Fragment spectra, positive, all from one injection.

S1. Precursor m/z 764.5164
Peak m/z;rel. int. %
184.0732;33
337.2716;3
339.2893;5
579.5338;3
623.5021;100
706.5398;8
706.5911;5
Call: Composition C43H75NO8P+; not identified further. It comes off at 6.0 min.

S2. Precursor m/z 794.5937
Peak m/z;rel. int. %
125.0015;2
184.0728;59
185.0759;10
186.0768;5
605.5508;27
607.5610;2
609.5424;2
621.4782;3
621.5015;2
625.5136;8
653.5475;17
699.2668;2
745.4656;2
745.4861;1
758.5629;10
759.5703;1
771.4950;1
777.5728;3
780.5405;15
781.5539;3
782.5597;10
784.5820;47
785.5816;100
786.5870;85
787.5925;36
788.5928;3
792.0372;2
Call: Best ion formula, uncertain: C46H83NO7P+. The selected precursor is its M+2 isotope peak. It comes off at 6.4 min.

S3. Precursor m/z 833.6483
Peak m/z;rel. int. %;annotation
184.0733;84;C5H15NO4P+
628.5384;8;
649.5181;7;
650.5178;48;C38H71N2O4P+•
734.5654;100;C47H77NO3P+
760.5834;18;
773.5118;6;
774.5114;59;
775.6041;6;C47H84O6P+
Call: Likely the lipid SM 44:6;O2 (C49H89N2O6P, [M+H]+). A better scan would help confirm this. Confidence 0.70. It comes off at 6.6 min.

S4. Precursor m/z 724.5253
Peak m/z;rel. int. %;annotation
119.0863;2;
121.1020;1;
129.0554;1;
131.0853;1;
133.1010;2;
135.1176;1;
147.1175;1;
157.1013;1;
171.1163;1;
185.1321;1;
201.1641;1;
203.1804;5;C15H23+
266.2849;5;C18H36N+
269.2272;4;C20H29+
279.2690;5;C19H35O+
287.2369;1;
330.2811;2;
361.2746;91;C23H37O3+
364.2619;60;C18H39NO4P+
420.2874;1;
438.2969;3;
484.2823;9;C25H43NO6P+
583.5086;36;C39H67O3+
706.5177;6;C41H73NO6P+
722.2164;1;
724.5259;100;C41H75NO7P+ (precursor)
Call: Tentatively the lipid PE O-36:5 (C41H74NO7P, [M+H]+). Confidence 0.59. It comes off at 6.6 min.

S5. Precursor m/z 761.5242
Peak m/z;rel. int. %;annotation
86.0983;4;
125.0003;9;C2H6O4P+
184.0729;100;C5H15NO4P+
184.8558;2;
184.9617;4;
185.0754;36;
496.3378;3;
497.3422;4;
505.3462;2;
578.5206;2;
759.1555;15;
Call: Likely the lipid SM 38:8;O3 (C43H73N2O7P, [M+H]+). Confidence 0.75. It comes off at 6.7 min.

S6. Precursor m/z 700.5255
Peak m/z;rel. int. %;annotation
263.2370;1;
266.2838;4;C18H36N+
279.2675;4;C19H35O+
306.2790;1;
337.2741;88;C21H37O3+
364.2616;43;C18H39NO4P+
438.2961;2;
460.2828;6;C23H43NO6P+
541.4973;1;
559.5085;24;C37H67O3+
682.5145;3;
700.5264;100;C39H75NO7P+ (precursor)
Call: Tentatively the lipid PE O-34:3 (C39H74NO7P, [M+H]+). Confidence 0.58. It comes off at 6.7 min.

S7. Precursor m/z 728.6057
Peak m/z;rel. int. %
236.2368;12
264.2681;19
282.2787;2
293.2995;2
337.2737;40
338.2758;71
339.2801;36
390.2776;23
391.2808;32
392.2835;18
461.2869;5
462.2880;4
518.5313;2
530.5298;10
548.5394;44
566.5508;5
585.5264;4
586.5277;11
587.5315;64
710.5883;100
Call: Best ion formula, uncertain: C42H82NO8+. It comes off at 6.8 min.

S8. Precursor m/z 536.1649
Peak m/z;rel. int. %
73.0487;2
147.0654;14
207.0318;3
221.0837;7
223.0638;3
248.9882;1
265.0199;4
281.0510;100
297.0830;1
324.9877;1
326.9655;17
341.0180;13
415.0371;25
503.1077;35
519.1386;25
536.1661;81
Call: Likely siloxane background ion. Confidence 0.95. It comes off at 6.8 min.

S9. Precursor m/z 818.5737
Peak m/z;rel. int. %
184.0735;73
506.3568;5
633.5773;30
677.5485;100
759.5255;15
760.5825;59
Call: Best ion formula, uncertain: C47H81NO8P+. It comes off at 6.9 min.

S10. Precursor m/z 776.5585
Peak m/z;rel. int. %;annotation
184.0728;1;
294.3145;2;
307.2989;2;
354.2773;1;
385.2728;56;
392.2916;29;C20H43NO4P+
466.3292;1;
508.2787;4;
635.5382;17;
758.5436;2;
774.0729;1;
776.5555;100;C45H79NO7P+ (precursor)
Call: Tentatively the lipid PE O-40:7 (C45H78NO7P, [M+H]+). Confidence 0.51. It comes off at 7.1 min.

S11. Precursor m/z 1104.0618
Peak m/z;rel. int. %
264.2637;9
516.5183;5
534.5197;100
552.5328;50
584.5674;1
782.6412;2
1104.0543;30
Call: Best ion formula, uncertain: C70H139N2O6+. Some main peaks are unassigned, so the spectrum may be mixed. It comes off at 7.1 min.

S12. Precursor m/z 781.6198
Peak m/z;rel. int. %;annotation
492.3427;1;
598.5516;11;
640.5696;1;
722.5445;23;C40H78NNaO6P+
781.6168;100;C43H87N2NaO6P+ (precursor)
Call: C43H87N2NaO6P+; most likely C43H87N2O6P as [M+Na]+. No structure assigned. Class: Sphingolipids. Confidence 0.96. It comes off at 7.2 min.

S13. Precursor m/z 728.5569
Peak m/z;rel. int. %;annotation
263.2366;1;
294.3161;2;
306.2795;1;
307.2996;3;C21H39O+
337.2740;62;C21H37O3+
339.2889;2;
390.2782;1;
392.2924;36;C20H43NO4P+
460.2812;5;C23H43NO6P+
466.3281;1;
569.5250;1;
587.5385;21;C39H71O3+
710.5439;3;
726.2278;1;
728.5562;100;C41H79NO7P+ (precursor)
Call: Tentatively the lipid PE O-36:3 (C41H78NO7P, [M+H]+). Confidence 0.52. It comes off at 7.3 min.

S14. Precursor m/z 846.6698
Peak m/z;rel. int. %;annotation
184.0731;12;
788.6137;100;C44H87NO8P+
Call: Best ion formula, uncertain: C46H93N3O8P+. Another ion of the same compound would help confirm this. Confidence 0.54. It comes off at 7.4 min.

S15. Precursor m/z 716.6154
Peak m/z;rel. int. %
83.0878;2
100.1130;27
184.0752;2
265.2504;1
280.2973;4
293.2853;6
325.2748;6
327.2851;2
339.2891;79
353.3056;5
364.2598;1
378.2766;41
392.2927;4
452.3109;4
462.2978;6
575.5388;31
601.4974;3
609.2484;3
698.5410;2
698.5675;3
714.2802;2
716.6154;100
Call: Ranked ion formulas (unconfirmed): C45H82NO5+, score 0.42. Low-mass fragments fit 100.1130 C6H14N+. It comes off at 7.4 min.

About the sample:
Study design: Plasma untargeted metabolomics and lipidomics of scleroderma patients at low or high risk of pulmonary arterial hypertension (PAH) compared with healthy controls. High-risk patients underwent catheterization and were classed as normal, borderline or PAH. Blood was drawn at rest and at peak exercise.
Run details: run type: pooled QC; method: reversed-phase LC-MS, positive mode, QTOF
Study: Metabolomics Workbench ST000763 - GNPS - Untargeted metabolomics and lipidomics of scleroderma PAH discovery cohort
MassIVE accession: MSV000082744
